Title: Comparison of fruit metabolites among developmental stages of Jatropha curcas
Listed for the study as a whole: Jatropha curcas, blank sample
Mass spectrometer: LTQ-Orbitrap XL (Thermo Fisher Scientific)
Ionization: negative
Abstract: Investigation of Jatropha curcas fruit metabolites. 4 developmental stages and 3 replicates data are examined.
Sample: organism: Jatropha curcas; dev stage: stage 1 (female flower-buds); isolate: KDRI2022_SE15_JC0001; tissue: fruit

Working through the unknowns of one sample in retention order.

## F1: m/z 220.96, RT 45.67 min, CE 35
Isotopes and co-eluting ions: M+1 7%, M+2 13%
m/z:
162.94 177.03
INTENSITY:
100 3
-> Tentative composition C8H5Cl2O3-. What was isolated is the M+2 isotope of that ion.

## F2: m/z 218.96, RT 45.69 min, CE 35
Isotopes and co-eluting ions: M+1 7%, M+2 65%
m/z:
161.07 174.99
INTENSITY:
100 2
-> Tentative composition C8H5Cl2O3-. This scan alone may not settle the call.

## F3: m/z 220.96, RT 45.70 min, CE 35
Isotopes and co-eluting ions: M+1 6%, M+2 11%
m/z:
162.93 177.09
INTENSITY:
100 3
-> Ion formula C8H5Cl2O3-; adduct and structure open. What was isolated is the M+2 isotope of that ion.

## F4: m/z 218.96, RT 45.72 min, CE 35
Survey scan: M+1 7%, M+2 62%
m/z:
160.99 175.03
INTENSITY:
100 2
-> Tentative composition C8H5Cl2O3-.

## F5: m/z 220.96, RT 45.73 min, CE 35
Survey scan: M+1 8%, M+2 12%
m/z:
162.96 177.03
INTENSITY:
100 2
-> Ion formula C8H5Cl2O3-; adduct and structure open. What was isolated is the M+2 isotope of that ion.

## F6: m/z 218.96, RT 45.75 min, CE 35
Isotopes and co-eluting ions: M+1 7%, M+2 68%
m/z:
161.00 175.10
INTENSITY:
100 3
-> Ion formula C8H5Cl2O3-; adduct and structure open. This scan alone may not settle the call.

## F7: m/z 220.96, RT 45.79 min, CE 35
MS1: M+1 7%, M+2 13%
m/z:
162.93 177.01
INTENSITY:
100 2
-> Ion formula C8H5Cl2O3-; adduct and structure open. What was isolated is the M+2 isotope of that ion.

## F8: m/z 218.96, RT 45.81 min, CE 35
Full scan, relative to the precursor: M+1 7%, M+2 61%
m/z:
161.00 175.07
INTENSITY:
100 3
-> Tentative composition C8H5Cl2O3-. This scan alone may not settle the call.

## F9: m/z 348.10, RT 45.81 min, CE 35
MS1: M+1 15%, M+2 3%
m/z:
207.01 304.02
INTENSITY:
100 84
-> Tentatively Ampicillin, CC1(C)SC2C(NC(=O)C(N)c3ccccc3)C(=O)N2C1C(=O)O or a related isomer (C16H19N3O4S, [M-H]-). This scan alone may not settle the call. Confidence 0.56.
Structure candidates for C16H19N3O4S [M-H]-, most likely first: 56% Ampicillin, CC1(C)SC2C(NC(=O)C(N)c3ccccc3)C(=O)N2C1C(=O)O; 6% CC1(C)SC2CN(NC(=O)Cc3ccccc3)C(=O)N2C1C(=O)O; 6% Penicillin T, CC1(C)SC2C(NC(=O)Cc3ccc(N)cc3)C(=O)N2C1C(=O)O; 4% cephradine, CC1=C(C(=O)O)N2C(=O)C(NC(=O)C(N)C3=CCC=CC3)C2SC1; 28% other

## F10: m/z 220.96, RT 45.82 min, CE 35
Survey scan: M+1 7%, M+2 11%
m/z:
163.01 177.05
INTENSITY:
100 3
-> Ion formula C8H5Cl2O3-; adduct and structure open. What was isolated is the M+2 isotope of that ion.

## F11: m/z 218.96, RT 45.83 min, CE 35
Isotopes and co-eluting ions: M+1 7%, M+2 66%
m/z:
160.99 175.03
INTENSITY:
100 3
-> Tentative composition C8H5Cl2O3-. This scan alone may not settle the call.

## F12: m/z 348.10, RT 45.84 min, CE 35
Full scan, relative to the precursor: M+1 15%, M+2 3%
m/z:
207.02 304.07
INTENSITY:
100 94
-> Tentatively Ampicillin, CC1(C)SC2C(NC(=O)C(N)c3ccccc3)C(=O)N2C1C(=O)O or a related isomer (C16H19N3O4S, [M-H]-). This scan alone may not settle the call. Confidence 0.56.
Structure candidates for C16H19N3O4S [M-H]-, most likely first: 56% Ampicillin, CC1(C)SC2C(NC(=O)C(N)c3ccccc3)C(=O)N2C1C(=O)O; 6% CC1(C)SC2CN(NC(=O)Cc3ccccc3)C(=O)N2C1C(=O)O; 6% Penicillin T, CC1(C)SC2C(NC(=O)Cc3ccc(N)cc3)C(=O)N2C1C(=O)O; 4% cephradine, CC1=C(C(=O)O)N2C(=O)C(NC(=O)C(N)C3=CCC=CC3)C2SC1; 28% other

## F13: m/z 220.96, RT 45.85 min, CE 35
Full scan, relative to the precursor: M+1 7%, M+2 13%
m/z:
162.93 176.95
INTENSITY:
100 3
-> Ion formula C8H5Cl2O3-; adduct and structure open. What was isolated is the M+2 isotope of that ion.

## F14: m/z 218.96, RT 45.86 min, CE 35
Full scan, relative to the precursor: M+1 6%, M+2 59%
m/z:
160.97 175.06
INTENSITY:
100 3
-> Ion formula C8H5Cl2O3-; adduct and structure open. This scan alone may not settle the call.

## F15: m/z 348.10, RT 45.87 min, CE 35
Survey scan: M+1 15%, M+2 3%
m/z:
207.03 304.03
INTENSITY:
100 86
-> Tentatively Ampicillin, CC1(C)SC2C(NC(=O)C(N)c3ccccc3)C(=O)N2C1C(=O)O or a related isomer (C16H19N3O4S, [M-H]-). This scan alone may not settle the call. Confidence 0.56.
Structure candidates for C16H19N3O4S [M-H]-, most likely first: 56% Ampicillin, CC1(C)SC2C(NC(=O)C(N)c3ccccc3)C(=O)N2C1C(=O)O; 6% CC1(C)SC2CN(NC(=O)Cc3ccccc3)C(=O)N2C1C(=O)O; 6% Penicillin T, CC1(C)SC2C(NC(=O)Cc3ccc(N)cc3)C(=O)N2C1C(=O)O; 4% cephradine, CC1=C(C(=O)O)N2C(=O)C(NC(=O)C(N)C3=CCC=CC3)C2SC1; 28% other

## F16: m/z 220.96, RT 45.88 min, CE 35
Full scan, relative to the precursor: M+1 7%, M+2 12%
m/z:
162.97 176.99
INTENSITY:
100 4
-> Tentative composition C8H5Cl2O3-. What was isolated is the M+2 isotope of that ion.

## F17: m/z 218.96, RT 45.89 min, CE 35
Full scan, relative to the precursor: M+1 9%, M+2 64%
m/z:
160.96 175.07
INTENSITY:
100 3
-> Ion formula C8H5Cl2O3-; adduct and structure open. This scan alone may not settle the call.

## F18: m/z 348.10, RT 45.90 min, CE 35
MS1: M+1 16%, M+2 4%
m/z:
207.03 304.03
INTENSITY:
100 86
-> Tentatively Ampicillin, CC1(C)SC2C(NC(=O)C(N)c3ccccc3)C(=O)N2C1C(=O)O or a related isomer (C16H19N3O4S, [M-H]-). This scan alone may not settle the call. Confidence 0.68.
Structure candidates for C16H19N3O4S [M-H]-, most likely first: 68% Ampicillin, CC1(C)SC2C(NC(=O)C(N)c3ccccc3)C(=O)N2C1C(=O)O; 3% Penicillin T, CC1(C)SC2C(NC(=O)Cc3ccc(N)cc3)C(=O)N2C1C(=O)O; 29% other

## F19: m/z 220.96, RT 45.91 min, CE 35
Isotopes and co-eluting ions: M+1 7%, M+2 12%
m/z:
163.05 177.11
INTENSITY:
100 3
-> Ion formula C8H5Cl2O3-; adduct and structure open. What was isolated is the M+2 isotope of that ion.

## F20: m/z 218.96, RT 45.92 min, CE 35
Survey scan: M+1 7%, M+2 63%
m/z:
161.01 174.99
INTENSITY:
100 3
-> Ion formula C8H5Cl2O3-; adduct and structure open. This scan alone may not settle the call.

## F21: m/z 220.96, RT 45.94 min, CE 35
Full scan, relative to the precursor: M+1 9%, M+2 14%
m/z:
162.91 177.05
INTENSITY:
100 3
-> Tentative composition C8H5Cl2O3-. What was isolated is the M+2 isotope of that ion.

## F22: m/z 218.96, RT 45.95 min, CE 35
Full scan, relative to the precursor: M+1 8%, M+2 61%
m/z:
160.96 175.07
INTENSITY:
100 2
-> Ion formula C8H5Cl2O3-; adduct and structure open. This scan alone may not settle the call.

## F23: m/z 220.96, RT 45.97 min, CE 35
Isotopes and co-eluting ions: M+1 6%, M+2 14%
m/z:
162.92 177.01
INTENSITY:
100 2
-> Ion formula C8H5Cl2O3-; adduct and structure open. What was isolated is the M+2 isotope of that ion.

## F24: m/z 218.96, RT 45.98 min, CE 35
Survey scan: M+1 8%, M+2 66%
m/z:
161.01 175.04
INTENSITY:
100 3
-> Tentative composition C8H5Cl2O3-. This scan alone may not settle the call.

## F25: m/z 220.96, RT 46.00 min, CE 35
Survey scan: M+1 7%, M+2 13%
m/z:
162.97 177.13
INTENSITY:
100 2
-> Tentative composition C8H5Cl2O3-. What was isolated is the M+2 isotope of that ion.

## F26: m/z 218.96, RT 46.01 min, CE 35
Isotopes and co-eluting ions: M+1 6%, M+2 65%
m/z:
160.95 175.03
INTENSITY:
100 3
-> Tentative composition C8H5Cl2O3-.

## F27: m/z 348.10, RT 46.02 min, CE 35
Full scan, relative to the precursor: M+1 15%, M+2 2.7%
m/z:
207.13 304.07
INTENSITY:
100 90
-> Tentative composition C16H18N3O4S-. This scan alone may not settle the call.

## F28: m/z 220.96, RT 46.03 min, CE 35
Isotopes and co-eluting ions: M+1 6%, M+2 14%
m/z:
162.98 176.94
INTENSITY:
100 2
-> Tentative composition C8H5Cl2O3-. What was isolated is the M+2 isotope of that ion.

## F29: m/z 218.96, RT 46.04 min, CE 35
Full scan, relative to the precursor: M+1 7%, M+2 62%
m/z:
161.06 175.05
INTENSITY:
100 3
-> Tentative composition C8H5Cl2O3-. This scan alone may not settle the call.
